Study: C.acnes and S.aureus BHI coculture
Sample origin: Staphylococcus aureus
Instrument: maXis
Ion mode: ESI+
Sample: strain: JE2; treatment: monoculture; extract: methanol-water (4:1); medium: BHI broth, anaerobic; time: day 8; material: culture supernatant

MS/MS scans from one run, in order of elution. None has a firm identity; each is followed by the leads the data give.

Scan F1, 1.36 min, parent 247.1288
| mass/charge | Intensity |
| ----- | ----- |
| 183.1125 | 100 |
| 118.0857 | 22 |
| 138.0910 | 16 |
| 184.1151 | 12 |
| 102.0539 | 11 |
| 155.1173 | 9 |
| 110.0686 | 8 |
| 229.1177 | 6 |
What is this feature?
Losses from the precursor: CH2O2 + H2O to 183.1125, C5H7NO3 to 118.0857. Tentatively H-glu-val-oh, CC(C)C(NC(=O)C(N)CCC(=O)O)C(=O)O or a related isomer (C10H18N2O5, [M+H]+). Class: Carboxylic acids and derivatives. (p = 0.63).
Chance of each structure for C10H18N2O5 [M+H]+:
63% H-glu-val-oh, CC(C)C(NC(=O)C(N)CCC(=O)O)C(=O)O
37% something else

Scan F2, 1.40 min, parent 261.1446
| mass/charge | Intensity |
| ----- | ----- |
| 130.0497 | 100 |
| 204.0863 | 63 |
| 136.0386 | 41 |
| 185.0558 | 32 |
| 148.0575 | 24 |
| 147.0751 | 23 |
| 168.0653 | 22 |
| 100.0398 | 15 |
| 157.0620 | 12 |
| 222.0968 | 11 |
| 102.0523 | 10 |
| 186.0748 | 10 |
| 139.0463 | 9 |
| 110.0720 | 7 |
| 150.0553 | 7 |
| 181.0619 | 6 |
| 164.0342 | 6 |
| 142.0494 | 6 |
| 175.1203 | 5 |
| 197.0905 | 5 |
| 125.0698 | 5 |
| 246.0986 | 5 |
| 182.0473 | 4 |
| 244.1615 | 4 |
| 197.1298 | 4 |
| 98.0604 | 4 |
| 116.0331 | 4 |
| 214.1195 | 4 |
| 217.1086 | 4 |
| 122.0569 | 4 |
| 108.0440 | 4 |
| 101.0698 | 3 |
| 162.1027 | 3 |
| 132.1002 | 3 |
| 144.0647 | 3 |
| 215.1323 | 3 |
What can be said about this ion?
Best ion formula, uncertain: C11H21N2O5+. This scan alone may not settle the call. (p = 0.67)

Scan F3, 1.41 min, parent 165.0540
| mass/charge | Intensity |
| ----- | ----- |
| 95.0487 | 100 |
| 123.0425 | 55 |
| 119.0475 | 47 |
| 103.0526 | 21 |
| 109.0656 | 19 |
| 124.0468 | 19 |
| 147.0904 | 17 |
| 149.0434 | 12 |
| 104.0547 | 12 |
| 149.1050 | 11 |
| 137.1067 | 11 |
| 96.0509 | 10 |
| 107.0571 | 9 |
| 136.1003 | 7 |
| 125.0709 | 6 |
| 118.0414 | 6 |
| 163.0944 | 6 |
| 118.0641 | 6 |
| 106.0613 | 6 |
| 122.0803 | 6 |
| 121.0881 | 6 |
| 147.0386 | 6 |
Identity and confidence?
Losses from the precursor: C2H2O to 123.0425, CH2O2 to 119.0475. Fragments with one fitting formula: 95.0487 C6H7O+. No formula scored well. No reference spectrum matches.

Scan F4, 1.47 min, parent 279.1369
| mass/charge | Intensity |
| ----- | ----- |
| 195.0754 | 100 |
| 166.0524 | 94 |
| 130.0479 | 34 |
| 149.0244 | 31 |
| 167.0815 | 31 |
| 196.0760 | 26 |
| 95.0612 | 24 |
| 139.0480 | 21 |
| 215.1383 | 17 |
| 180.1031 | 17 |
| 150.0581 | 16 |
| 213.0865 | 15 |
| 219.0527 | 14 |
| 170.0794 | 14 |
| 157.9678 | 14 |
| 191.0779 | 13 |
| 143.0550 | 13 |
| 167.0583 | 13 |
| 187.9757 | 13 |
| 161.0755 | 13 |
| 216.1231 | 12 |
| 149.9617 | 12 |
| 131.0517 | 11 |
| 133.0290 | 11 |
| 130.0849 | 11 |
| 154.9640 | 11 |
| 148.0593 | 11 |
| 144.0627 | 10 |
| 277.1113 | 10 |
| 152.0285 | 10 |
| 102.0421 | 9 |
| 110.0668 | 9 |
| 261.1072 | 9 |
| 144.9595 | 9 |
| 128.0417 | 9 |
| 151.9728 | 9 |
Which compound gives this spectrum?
No formula scored well. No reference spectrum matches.

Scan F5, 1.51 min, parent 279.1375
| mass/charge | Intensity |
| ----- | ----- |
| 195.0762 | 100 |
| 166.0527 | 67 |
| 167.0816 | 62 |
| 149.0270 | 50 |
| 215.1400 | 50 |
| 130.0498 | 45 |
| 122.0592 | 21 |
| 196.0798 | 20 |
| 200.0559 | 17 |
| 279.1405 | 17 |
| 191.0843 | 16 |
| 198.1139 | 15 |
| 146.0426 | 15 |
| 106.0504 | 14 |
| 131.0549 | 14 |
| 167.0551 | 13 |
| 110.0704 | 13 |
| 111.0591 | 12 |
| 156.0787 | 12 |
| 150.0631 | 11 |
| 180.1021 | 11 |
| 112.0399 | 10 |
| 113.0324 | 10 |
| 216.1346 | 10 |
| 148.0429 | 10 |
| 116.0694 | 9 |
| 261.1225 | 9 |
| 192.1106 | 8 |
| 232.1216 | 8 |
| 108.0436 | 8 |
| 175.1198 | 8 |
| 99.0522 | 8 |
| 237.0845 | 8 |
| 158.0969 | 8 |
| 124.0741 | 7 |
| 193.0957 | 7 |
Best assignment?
Best ion formula, uncertain: C19H19O2+. This spectrum alone may not be enough to confirm it. Much of the strong signal is not assigned to this ion.

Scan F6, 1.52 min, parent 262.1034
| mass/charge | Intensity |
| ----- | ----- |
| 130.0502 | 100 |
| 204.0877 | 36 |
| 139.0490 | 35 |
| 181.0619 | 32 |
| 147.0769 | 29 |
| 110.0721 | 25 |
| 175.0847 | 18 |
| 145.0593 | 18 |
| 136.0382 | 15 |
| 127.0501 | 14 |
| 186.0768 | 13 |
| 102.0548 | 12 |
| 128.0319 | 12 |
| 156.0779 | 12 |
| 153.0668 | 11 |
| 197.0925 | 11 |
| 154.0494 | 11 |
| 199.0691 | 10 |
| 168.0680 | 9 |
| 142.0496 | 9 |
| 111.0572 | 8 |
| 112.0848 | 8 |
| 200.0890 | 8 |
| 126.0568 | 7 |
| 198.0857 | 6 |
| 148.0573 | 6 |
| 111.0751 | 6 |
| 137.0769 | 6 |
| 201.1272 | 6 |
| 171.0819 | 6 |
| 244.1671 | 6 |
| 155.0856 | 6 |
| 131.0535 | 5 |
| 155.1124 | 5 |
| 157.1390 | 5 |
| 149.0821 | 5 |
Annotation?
C9H16N3O6+; most likely C9H15N3O6 as [M+H]+. No structure assigned. This scan alone may not settle the call. (p = 0.77).
Chance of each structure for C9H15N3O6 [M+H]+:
21% aspartylglutamine, NC(=O)CCC(NC(=O)C(N)CC(=O)O)C(=O)O
8% gamma-Glutamylasparagine, NC(=O)CC(NC(=O)CCC(N)C(=O)O)C(=O)O
5% Asn-Glu, NC(=O)CC(N)C(=O)NC(CCC(=O)O)C(=O)O
66% something else

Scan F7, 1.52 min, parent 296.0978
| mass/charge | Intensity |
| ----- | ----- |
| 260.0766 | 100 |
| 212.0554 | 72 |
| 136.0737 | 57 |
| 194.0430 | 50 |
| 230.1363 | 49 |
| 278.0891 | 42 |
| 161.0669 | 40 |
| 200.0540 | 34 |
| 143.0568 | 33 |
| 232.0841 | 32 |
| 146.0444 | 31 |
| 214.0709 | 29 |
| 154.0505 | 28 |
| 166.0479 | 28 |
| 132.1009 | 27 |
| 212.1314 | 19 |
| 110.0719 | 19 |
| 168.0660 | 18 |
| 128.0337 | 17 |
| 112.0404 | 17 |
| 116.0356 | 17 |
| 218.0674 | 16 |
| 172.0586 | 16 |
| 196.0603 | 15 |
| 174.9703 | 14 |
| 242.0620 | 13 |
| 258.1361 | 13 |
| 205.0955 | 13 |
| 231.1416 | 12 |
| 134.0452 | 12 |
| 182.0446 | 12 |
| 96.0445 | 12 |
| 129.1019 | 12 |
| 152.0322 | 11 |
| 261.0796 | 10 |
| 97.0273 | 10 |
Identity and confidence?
Losses from the precursor: 2 H2O to 260.0766, C6H10O5 to 134.0452. C10H18NO9+; most likely C10H17NO9 as [M+H]+. No structure assigned.

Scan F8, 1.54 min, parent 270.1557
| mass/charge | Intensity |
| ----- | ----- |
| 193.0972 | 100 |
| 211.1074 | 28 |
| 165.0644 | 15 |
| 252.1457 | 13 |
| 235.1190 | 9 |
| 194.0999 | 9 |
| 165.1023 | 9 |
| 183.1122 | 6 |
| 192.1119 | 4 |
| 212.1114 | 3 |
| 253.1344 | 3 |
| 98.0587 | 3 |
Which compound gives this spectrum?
C11H20N5O3+; most likely C11H19N5O3 as [M+H]+. No structure assigned. (p = 0.88).
Chance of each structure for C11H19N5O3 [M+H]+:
16% N=C(N)NCCCC1NC(=O)C2(O)CCCN2C1=O (in silico)
3% N=C(N)NCCCC1(O)NC(=O)C2CCCN2C1=O (in silico)
81% something else

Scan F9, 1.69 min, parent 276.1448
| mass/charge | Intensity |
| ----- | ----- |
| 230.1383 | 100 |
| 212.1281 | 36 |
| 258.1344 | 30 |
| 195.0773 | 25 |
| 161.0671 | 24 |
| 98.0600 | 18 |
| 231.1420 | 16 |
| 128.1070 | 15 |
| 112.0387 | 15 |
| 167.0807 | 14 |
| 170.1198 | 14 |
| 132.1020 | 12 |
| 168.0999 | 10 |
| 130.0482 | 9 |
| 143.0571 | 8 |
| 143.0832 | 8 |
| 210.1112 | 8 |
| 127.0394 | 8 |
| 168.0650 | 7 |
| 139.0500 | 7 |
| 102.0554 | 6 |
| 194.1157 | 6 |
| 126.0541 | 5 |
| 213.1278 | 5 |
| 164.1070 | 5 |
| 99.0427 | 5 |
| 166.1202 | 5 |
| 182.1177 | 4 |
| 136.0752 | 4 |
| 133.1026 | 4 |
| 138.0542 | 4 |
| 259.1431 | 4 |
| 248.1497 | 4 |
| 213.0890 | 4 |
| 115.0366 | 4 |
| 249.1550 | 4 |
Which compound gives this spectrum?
Losses from the precursor: H2O to 258.1344, CH2O2 to 230.1383, CH2O2 + H2O to 212.1281. Best ion formula, uncertain: C12H22NO6+. This scan alone may not settle the call. (p = 0.79)

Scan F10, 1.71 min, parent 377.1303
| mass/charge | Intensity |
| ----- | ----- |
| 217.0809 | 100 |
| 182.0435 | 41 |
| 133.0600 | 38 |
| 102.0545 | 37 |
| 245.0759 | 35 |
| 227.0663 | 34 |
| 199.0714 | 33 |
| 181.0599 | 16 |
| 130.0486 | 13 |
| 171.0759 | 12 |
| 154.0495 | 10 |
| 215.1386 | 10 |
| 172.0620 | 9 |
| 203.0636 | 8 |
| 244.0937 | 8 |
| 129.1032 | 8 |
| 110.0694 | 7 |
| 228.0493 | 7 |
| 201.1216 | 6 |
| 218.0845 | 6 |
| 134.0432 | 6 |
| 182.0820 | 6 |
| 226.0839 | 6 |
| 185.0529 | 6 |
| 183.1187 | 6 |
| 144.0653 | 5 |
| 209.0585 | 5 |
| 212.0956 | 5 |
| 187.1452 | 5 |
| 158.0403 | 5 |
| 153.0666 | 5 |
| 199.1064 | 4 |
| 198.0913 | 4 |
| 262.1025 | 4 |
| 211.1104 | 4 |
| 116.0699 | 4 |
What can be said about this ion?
Tentatively Asp-Glu-Asn, NC(=O)CC(NC(=O)C(CCC(=O)O)NC(=O)C(N)CC(=O)O)C(=O)O or a related isomer (C13H20N4O9, [M+H]+). (p = 0.63).
Chance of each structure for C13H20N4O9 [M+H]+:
63% Asp-Glu-Asn, NC(=O)CC(NC(=O)C(CCC(=O)O)NC(=O)C(N)CC(=O)O)C(=O)O
37% something else

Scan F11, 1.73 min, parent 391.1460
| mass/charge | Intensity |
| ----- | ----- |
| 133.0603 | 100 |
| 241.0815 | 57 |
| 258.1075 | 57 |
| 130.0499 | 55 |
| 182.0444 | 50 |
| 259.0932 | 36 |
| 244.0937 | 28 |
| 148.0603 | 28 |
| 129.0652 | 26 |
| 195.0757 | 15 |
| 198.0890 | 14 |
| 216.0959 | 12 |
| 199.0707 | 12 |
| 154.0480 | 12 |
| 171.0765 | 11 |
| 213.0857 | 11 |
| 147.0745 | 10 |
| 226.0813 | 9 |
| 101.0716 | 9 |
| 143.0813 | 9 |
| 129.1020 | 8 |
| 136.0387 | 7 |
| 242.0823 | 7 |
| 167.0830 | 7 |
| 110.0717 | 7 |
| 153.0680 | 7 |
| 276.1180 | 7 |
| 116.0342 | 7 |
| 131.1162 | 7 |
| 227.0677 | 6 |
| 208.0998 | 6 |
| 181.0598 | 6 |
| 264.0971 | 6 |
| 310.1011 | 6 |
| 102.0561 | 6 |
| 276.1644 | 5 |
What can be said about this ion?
Tentatively Glu-Glu-Asn, NC(=O)CC(NC(=O)C(CCC(=O)O)NC(=O)C(N)CCC(=O)O)C(=O)O or a related isomer (C14H22N4O9, [M+H]+). (p = 0.51)

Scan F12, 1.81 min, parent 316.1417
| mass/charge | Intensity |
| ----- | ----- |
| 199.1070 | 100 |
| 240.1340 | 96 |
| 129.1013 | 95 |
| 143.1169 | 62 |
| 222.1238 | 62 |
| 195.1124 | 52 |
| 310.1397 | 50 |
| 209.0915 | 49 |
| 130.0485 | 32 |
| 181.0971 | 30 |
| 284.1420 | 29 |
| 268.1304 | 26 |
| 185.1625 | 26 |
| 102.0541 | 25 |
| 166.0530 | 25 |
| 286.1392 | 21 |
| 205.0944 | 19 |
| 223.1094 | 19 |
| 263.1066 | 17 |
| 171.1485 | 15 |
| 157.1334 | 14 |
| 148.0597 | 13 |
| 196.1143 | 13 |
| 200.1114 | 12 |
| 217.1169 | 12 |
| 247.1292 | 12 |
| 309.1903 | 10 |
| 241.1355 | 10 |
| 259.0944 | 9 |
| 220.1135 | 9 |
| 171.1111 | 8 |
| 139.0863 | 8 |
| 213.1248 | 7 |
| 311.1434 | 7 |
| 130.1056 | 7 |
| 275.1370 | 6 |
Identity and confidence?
Fragments with one fitting formula: 171.1485 C9H19N2O+, 157.1334 C8H17N2O+, 139.0863 C7H11N2O+, 102.0541 C4H8NO2+. Tentative formulas, best first: C13H23N3O4P+ (score 0.16, explains 63%). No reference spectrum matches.

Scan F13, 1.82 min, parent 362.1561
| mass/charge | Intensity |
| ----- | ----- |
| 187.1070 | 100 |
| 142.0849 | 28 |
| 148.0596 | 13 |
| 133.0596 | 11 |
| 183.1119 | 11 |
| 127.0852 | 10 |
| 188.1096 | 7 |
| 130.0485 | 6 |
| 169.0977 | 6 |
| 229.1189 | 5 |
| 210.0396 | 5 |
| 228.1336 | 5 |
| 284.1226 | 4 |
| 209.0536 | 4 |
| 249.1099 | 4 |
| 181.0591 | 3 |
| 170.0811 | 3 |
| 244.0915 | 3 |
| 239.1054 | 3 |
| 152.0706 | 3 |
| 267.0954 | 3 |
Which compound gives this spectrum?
Tentatively Asp-Val-Glu, CC(C)C(NC(=O)C(N)CC(=O)O)C(=O)NC(CCC(=O)O)C(=O)O or a related isomer (C14H23N3O8, [M+H]+). (p = 0.51).
Chance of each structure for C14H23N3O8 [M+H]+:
33% Asp-Val-Glu, CC(C)C(NC(=O)C(N)CC(=O)O)C(=O)NC(CCC(=O)O)C(=O)O
67% something else

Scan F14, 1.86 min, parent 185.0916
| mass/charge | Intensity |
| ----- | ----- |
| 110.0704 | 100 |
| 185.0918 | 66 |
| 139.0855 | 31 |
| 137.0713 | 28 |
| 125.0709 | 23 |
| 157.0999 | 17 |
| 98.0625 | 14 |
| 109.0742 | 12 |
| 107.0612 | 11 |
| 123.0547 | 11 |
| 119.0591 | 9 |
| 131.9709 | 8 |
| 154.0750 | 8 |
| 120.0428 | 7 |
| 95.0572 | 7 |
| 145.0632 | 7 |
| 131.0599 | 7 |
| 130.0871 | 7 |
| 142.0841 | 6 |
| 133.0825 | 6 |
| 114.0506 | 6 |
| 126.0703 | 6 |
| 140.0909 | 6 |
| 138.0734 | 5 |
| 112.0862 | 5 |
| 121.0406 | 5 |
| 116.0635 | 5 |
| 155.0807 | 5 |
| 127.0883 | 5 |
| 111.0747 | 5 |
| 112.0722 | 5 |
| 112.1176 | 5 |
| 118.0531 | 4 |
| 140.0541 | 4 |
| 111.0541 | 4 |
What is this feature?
Losses from the precursor: CH2O2 to 139.0855, C2H4O2 to 125.0709. Best ion formula, uncertain: C8H13N2O3+.

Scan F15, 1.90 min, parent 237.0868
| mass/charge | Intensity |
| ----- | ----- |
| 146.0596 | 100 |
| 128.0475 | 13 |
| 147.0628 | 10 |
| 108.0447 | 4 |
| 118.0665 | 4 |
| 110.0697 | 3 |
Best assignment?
Best ion formula, uncertain: C11H13N2O4+. This scan alone may not settle the call. (p = 0.88).
Chance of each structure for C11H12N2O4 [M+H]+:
8% Formylkynurenine, NC(CC(=O)c1ccccc1NC=O)C(=O)O
3% 3-(3-hydroxy-2-oxo-2,3-dihydro-1H-indol-3-yl)-alanine, NC(CC1(O)C(=O)Nc2ccccc21)C(=O)O
89% something else
